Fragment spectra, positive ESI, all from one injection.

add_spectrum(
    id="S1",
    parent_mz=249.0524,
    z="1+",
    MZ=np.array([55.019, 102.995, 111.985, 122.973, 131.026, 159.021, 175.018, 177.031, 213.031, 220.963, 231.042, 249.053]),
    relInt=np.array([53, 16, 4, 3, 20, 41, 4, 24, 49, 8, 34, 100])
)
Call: Ion formula probably C9H14O6P+. Estimated probability 0.79. Observed at 24 s.
Peak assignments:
  55.019 C3H3O+
  159.021 C6H8O3P+ (C3H6O3 lost)
  177.031 C6H10O4P+ (C3H4O2 lost)
  213.031 C9H10O4P+ (2 H2O lost)
  231.042 C9H12O5P+ (H2O lost)
  249.053 C9H14O6P+ (precursor)
Candidates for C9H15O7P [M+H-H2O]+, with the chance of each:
  3-[bis(2-carboxyethyl)phosphoryl]propanoic acid, O=C(O)CCP(=O)(CCC(=O)O)CCC(=O)O 0.30
  something else 0.70

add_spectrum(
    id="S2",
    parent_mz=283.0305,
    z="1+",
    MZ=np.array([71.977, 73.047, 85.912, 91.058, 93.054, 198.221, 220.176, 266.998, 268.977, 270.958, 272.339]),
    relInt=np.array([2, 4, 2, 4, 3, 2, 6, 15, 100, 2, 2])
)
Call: Likely inorganic or metal-containing ion. Estimated probability 0.80. Observed at 24 s.

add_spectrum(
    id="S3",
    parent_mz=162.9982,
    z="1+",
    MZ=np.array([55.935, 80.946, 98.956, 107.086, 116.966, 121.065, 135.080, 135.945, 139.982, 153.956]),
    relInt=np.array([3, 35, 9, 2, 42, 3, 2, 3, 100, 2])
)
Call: Likely inorganic or metal-containing ion. Estimated probability 0.80. Observed at 26 s.

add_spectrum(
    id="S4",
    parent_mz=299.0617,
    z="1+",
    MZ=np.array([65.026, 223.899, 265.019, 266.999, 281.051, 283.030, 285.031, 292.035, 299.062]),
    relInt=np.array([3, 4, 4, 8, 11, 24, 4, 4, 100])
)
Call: Likely metal adduct ion. Estimated probability 0.52. Observed at 26 s.

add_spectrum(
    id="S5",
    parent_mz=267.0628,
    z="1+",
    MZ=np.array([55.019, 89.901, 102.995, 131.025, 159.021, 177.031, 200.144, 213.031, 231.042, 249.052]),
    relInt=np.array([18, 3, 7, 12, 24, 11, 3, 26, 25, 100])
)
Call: Tentatively 3-[bis(2-carboxyethyl)phosphoryl]propanoic acid, O=C(O)CCP(=O)(CCC(=O)O)CCC(=O)O (C9H15O7P, [M+H]+). Likely class: Carboxylic acids and derivatives. Estimated probability 0.55. Observed at 27 s.
Peak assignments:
  55.019 C3H3O+
  159.021 C6H8O3P+
  177.031 C6H10O4P+ (C3H6O3 lost)
  213.031 C9H10O4P+ (3 H2O lost)
  231.042 C9H12O5P+ (2 H2O lost)
  249.052 C9H14O6P+ (H2O lost)
Candidates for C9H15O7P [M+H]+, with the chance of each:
  3-[bis(2-carboxyethyl)phosphoryl]propanoic acid, O=C(O)CCP(=O)(CCC(=O)O)CCC(=O)O 0.55
  something else 0.45

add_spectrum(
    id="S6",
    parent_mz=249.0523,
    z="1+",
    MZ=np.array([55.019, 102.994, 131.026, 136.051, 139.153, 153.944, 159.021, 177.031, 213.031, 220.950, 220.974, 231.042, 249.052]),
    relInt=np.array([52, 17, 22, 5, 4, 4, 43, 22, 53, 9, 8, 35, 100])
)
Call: Ion formula probably C9H14O6P+. Estimated probability 0.79. Observed at 29 s.
Peak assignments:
  55.019 C3H3O+
  159.021 C6H8O3P+ (C3H6O3 lost)
  177.031 C6H10O4P+ (C3H4O2 lost)
  213.031 C9H10O4P+ (2 H2O lost)
  231.042 C9H12O5P+ (H2O lost)
  249.052 C9H14O6P+ (precursor)
Candidates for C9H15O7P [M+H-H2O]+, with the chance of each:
  3-[bis(2-carboxyethyl)phosphoryl]propanoic acid, O=C(O)CCP(=O)(CCC(=O)O)CCC(=O)O 0.30
  something else 0.70

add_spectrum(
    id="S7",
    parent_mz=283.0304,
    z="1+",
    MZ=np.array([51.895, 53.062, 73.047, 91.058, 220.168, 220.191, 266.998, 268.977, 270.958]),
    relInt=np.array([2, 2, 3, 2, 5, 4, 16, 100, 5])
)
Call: Likely inorganic or metal-containing ion. Estimated probability 0.80. Observed at 30 s.

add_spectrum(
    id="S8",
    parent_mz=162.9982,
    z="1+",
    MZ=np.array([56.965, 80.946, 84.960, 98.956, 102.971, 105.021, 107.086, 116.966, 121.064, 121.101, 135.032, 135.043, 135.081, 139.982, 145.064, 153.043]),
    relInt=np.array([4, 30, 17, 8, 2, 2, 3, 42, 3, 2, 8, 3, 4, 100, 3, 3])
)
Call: Likely inorganic or metal-containing ion. Estimated probability 0.80. Observed at 31 s.

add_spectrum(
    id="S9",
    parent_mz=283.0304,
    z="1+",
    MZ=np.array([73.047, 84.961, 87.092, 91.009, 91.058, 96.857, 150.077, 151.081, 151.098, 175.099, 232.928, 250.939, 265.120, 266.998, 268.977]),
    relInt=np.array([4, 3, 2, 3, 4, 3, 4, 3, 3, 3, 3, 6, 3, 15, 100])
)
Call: Likely inorganic or metal-containing ion. Estimated probability 0.80. Observed at 37 s.

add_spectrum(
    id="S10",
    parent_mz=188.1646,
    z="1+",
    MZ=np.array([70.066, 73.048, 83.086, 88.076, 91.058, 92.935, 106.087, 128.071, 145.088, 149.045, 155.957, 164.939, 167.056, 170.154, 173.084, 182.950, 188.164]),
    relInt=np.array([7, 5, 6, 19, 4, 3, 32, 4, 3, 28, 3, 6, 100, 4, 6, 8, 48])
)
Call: Ion formula probably C10H22NO2+. This ion alone may not settle the call. Observed at 41 s.

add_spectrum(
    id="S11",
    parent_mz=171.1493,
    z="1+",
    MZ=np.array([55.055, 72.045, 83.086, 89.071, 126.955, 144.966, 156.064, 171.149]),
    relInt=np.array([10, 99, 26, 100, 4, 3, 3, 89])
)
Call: C9H19N2O+; most likely C9H18N2O as [M+H]+. No structure assigned. Estimated probability 0.90. Observed at 42 s.
Peak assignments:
  55.055 C4H7+
  72.045 C3H6NO+ (C6H13N lost)
  83.086 C6H11+ (C3H8N2O lost)
  89.071 C3H9N2O+ (C6H10 lost)
  171.149 C9H19N2O+ (precursor)
Candidates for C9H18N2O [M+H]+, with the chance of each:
  3-Cyclohexyl-1,1-dimethylurea, CN(C)C(=O)NC1CCCCC1 0.24
  something else 0.76

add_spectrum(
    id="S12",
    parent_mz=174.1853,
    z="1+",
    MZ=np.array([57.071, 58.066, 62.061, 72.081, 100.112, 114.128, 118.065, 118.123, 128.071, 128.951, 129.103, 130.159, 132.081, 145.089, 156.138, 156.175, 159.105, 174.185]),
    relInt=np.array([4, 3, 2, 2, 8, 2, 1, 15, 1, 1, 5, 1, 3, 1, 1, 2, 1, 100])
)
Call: [M+H]+ of C10H23NO, probably 2-(dibutylamino)ethanol, CCCCN(CCO)CCCC. Likely class: Organonitrogen compounds. Estimated probability 0.80. Observed at 42 s.
Peak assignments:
  57.071 C4H9+ (piece *CCCC)
  58.066 C3H8N+
  62.061 C2H8NO+
  72.081 C4H10N+
  100.112 C6H14N+ (C4H10O lost)
  114.128 C7H16N+ (C3H8O lost)
  118.123 C6H16NO+ (piece *N(CCO)CCCC)
  130.159 C8H20N+ (C2H4O lost)
  156.175 C10H22N+ (H2O lost)
  174.185 C10H24NO+ (precursor)
Candidates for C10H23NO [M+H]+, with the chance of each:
  2-(dibutylamino)ethanol, CCCCN(CCO)CCCC 0.80
  something else 0.20

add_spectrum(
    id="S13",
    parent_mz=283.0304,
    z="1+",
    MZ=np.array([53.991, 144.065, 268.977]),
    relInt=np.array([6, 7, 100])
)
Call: Likely inorganic or metal-containing ion. This scan alone may not settle the call. Estimated probability 0.78. Observed at 43 s.

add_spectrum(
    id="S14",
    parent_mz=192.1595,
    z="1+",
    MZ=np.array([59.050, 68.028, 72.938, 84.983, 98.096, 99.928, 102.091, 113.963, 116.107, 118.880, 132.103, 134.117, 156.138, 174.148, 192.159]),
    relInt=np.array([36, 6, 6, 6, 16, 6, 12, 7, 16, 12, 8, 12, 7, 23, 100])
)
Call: C9H22NO3+; most likely C9H21NO3 as [M+H]+. No structure assigned. Estimated probability 0.87. Observed at 43 s.
Peak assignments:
  59.050 C3H7O+
  98.096 C6H12N+ (C3H10O3 lost)
  102.091 C5H12NO+ (C4H10O2 lost)
  116.107 C6H14NO+ (C3H8O2 lost)
  134.117 C6H16NO2+ (C3H6O lost)
  156.138 C9H18NO+ (2 H2O lost)
  174.148 C9H20NO2+ (H2O lost)
  192.159 C9H22NO3+ (precursor)

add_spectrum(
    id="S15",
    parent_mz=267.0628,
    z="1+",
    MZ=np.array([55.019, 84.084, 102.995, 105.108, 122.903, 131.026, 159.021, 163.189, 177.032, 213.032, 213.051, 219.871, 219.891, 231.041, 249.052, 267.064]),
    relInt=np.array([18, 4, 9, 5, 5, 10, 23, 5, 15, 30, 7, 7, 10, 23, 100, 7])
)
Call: Tentatively 3-[bis(2-carboxyethyl)phosphoryl]propanoic acid, O=C(O)CCP(=O)(CCC(=O)O)CCC(=O)O (C9H15O7P, [M+H]+). Likely class: Carboxylic acids and derivatives. Estimated probability 0.54. Observed at 43 s.
Peak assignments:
  55.019 C3H3O+
  159.021 C6H8O3P+
  177.032 C6H10O4P+ (C3H6O3 lost)
  213.032 C9H10O4P+ (3 H2O lost)
  231.041 C9H12O5P+ (2 H2O lost)
  249.052 C9H14O6P+ (H2O lost)
  267.064 C9H16O7P+ (precursor)
Candidates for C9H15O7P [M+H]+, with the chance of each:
  3-[bis(2-carboxyethyl)phosphoryl]propanoic acid, O=C(O)CCP(=O)(CCC(=O)O)CCC(=O)O 0.54
  something else 0.46

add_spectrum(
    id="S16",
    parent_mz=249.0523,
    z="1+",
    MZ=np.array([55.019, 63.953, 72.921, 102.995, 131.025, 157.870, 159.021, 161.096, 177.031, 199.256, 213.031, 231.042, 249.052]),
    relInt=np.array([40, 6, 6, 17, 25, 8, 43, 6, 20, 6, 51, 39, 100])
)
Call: Ion formula probably C9H14O6P+. Estimated probability 0.79. Observed at 43 s.
Peak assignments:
  55.019 C3H3O+
  159.021 C6H8O3P+ (C3H6O3 lost)
  177.031 C6H10O4P+ (C3H4O2 lost)
  213.031 C9H10O4P+ (2 H2O lost)
  231.042 C9H12O5P+ (H2O lost)
  249.052 C9H14O6P+ (precursor)
Candidates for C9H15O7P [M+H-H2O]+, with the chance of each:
  3-[bis(2-carboxyethyl)phosphoryl]propanoic acid, O=C(O)CCP(=O)(CCC(=O)O)CCC(=O)O 0.30
  something else 0.70

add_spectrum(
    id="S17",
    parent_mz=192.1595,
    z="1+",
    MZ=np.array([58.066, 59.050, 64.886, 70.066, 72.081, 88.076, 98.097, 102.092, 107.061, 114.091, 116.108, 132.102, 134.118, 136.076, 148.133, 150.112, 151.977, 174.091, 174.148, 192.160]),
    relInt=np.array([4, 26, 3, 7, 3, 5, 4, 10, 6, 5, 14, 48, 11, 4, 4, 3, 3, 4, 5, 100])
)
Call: C9H22NO3+; most likely C9H21NO3 as [M+H]+. No structure assigned. Likely class: Organonitrogen compounds. Estimated probability 0.70. Observed at 50 s.
Peak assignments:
  58.066 C3H8N+
  59.050 C3H7O+
  70.066 C4H8N+
  72.081 C4H10N+
  88.076 C4H10NO+
  98.097 C6H12N+ (C3H10O3 lost)
  102.092 C5H12NO+ (C4H10O2 lost)
  114.091 C6H12NO+ (C3H10O2 lost)
  116.108 C6H14NO+ (C3H8O2 lost)
  132.102 C6H14NO2+ (C3H8O lost)
  134.118 C6H16NO2+ (C3H6O lost)
  148.133 C7H18NO2+ (C2H4O lost)
  150.112 C6H16NO3+ (C3H6 lost)
  192.160 C9H22NO3+ (precursor)
Candidates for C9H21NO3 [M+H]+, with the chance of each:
  3-[bis(3-hydroxypropyl)amino]propan-1-ol, OCCCN(CCCO)CCCO 0.16
  Triisopropanolamine, CC(O)CN(CC(C)O)CC(C)O 0.08
  something else 0.76

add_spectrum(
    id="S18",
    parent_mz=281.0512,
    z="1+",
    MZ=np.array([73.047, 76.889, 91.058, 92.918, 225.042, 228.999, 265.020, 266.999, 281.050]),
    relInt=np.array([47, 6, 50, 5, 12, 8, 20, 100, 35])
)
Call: Likely siloxane background ion. Estimated probability 0.95. Observed at 50 s.

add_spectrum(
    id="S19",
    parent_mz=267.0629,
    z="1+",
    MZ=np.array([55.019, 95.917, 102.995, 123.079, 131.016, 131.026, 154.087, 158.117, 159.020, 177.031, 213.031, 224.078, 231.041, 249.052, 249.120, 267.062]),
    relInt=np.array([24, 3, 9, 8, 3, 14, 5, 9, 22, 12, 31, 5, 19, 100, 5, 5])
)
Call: Tentatively 3-[bis(2-carboxyethyl)phosphoryl]propanoic acid, O=C(O)CCP(=O)(CCC(=O)O)CCC(=O)O (C9H15O7P, [M+H]+). Likely class: Carboxylic acids and derivatives. Estimated probability 0.54. Observed at 51 s.
Peak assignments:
  55.019 C3H3O+
  159.020 C6H8O3P+
  177.031 C6H10O4P+ (C3H6O3 lost)
  213.031 C9H10O4P+ (3 H2O lost)
  231.041 C9H12O5P+ (2 H2O lost)
  249.052 C9H14O6P+ (H2O lost)
  267.062 C9H16O7P+ (precursor)
Candidates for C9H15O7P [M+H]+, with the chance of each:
  3-[bis(2-carboxyethyl)phosphoryl]propanoic acid, O=C(O)CCP(=O)(CCC(=O)O)CCC(=O)O 0.54
  something else 0.46

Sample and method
Source given for the study: environmental samples
Acquired on: Q Exactive HF
Preparation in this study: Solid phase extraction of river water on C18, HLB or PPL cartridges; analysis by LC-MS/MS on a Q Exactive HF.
Study design: Comparison of three solid phase extraction sorbents (C18, HLB, PPL) for extracting dissolved organic matter from river water for non-targeted LC-MS/MS. Two water types (RH2O and aH2O) were extracted with each sorbent, alongside blanks and a QC mix.
Extract: PPL solid phase extraction
Material: river water dissolved organic matter
Study: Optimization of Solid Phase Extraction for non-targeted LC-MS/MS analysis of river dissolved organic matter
Tags: DOM, River, Non-targeted metabolomics, SPE, LC-MS/MS
